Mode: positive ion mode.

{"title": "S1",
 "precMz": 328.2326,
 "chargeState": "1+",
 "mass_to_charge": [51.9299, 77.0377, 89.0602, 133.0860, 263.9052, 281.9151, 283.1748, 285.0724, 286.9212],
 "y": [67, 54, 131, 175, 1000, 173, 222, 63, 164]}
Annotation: Tentative composition C14H34NO7+. This scan alone may not settle the call. Some main peaks are unassigned, so the spectrum may be mixed. Retention time: 423 s.

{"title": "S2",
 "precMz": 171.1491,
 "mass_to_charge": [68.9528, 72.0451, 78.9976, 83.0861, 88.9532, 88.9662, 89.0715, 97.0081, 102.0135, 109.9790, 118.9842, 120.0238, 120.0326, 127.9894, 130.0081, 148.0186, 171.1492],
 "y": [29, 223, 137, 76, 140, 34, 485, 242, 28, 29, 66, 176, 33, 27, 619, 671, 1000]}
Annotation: Ion formula C9H19N2O+; adduct and structure open. Some main peaks are unassigned, so the spectrum may be mixed. Retention time: 423 s.

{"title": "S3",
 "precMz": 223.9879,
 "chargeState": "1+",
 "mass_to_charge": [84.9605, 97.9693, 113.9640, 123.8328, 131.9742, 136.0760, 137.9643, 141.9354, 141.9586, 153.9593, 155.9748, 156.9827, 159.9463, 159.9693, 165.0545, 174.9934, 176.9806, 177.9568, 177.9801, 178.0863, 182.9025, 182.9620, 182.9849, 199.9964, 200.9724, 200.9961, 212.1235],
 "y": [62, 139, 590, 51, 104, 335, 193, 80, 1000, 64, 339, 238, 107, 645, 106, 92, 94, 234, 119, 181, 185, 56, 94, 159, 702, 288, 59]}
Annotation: Reads as inorganic or metal-containing ion. (p = 0.80). Retention time: 423 s.

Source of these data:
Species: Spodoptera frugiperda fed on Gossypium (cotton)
Acquired on: Q Exactive
Preparation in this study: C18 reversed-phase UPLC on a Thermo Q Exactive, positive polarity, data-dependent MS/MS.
Material: larval faeces
Method: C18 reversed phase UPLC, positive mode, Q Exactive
Study: Massive Cotton pos gutcontent faeces
